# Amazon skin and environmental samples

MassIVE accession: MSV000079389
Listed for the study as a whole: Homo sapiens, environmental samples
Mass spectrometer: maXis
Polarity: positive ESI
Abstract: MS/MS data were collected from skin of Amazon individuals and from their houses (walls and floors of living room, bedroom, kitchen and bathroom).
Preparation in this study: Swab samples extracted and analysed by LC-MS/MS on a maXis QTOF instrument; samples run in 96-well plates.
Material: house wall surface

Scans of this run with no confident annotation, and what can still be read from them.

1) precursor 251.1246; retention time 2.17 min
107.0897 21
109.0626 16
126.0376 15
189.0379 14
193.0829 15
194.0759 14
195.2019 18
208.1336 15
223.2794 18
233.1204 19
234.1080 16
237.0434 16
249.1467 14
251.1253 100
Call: Best ion formula, uncertain: C12H20NaO4+. A better scan would help confirm this. Some main peaks are unassigned, so the spectrum may be mixed.

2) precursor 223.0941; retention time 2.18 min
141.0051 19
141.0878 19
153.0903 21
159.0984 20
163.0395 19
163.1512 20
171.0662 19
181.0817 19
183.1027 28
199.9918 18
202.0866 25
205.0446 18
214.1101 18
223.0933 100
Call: Best ion formula, uncertain: C10H16NaO4+.

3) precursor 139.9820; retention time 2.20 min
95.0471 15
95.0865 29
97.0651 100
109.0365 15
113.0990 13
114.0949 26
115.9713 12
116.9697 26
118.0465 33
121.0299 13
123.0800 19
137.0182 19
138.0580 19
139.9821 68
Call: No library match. No formula scored well.

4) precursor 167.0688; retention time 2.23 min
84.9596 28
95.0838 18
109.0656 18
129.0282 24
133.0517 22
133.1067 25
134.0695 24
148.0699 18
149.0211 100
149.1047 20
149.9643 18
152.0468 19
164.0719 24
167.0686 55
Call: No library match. No formula scored well.

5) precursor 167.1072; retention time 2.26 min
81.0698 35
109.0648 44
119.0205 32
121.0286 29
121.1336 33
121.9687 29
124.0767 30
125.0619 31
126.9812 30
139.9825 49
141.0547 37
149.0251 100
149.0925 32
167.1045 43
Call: Best ion formula, uncertain: C10H15O2+. Some main peaks are unassigned, so the spectrum may be mixed.

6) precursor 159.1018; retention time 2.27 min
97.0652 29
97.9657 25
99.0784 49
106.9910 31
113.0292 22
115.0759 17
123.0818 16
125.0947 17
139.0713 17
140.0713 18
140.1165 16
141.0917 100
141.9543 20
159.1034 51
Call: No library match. No formula scored well. Neutral losses: H2O to 141.0917. Low-mass fragments fit 141.0917 C8H13O2+, 115.0759 C6H11O2+, 97.0652 C6H9O+.

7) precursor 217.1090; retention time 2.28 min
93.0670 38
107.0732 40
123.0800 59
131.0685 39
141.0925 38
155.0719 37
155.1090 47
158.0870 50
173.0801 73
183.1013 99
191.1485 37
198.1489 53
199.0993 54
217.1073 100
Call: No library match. No formula scored well. Neutral losses: H2O to 199.0993.

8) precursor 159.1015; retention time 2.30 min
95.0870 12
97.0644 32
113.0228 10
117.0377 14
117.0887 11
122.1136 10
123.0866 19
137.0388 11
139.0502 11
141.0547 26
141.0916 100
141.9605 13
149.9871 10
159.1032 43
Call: Ion C8H15O3+, likely [M+H]+ of C8H14O3; structure open.
Chance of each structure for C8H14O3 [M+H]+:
2-oxoethyl hexanoate, CCCCCC(=O)OCC=O: 0.04
2,5,5-trimethyloxolane-3-carboxylic acid, CC1OC(C)(C)CC1C(=O)O: 0.04
2,3,6-trimethyl-3,6-dihydro-2H-pyran-4,5-diol, CC1OC(C)C(C)C(O)=C1O: 0.04
something else: 0.88
Peak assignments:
m/z 97.0644 C6H9O+
m/z 141.0916 C8H13O2+
m/z 159.1032 C8H15O3+ (precursor)

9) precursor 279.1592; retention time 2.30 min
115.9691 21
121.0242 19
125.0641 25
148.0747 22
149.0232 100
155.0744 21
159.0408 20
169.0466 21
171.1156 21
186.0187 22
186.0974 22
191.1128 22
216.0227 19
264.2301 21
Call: Ion C16H23O4+, likely [M+H]+ of C16H22O4; structure open. Some main peaks are unassigned, so the spectrum may be mixed.

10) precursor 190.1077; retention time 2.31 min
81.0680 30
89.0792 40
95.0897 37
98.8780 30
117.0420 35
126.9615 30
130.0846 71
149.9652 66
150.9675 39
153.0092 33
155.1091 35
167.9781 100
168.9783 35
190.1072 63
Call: Best ion formula, uncertain: C8H16NO4+. Some main peaks are unassigned, so the spectrum may be mixed.

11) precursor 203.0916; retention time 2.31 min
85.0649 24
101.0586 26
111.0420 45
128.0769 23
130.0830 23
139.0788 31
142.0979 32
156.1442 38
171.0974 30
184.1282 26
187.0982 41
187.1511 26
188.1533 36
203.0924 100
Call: Best ion formula, uncertain: C9H15O5+. This ion alone may not settle the call. Some main peaks are unassigned, so the spectrum may be mixed.

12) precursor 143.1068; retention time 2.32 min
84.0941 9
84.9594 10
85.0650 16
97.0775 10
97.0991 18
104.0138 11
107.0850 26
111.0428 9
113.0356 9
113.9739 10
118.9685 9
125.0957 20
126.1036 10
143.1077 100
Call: The ion is C8H15O2+.

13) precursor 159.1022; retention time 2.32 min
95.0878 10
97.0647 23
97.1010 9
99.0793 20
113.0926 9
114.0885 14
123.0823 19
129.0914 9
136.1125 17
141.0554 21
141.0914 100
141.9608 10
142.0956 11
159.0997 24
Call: Ion C8H15O3+, likely [M+H]+ of C8H14O3; structure open. A better scan would help confirm this.
Peak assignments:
m/z 97.0647 C6H9O+
m/z 97.1010 C7H13+
m/z 129.0914 C7H13O2+
m/z 141.0914 C8H13O2+
m/z 159.0997 C8H15O3+ (precursor)

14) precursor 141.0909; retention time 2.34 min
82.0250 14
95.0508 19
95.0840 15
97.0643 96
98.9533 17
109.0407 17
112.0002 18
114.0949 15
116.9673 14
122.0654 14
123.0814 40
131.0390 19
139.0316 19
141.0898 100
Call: The ion is C8H13O2+.

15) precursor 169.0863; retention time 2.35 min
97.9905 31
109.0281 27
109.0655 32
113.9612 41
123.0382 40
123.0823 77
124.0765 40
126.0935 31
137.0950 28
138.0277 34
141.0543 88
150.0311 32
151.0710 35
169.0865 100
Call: Ion C9H13O3+, likely [M+H]+ of C9H12O3; structure open.
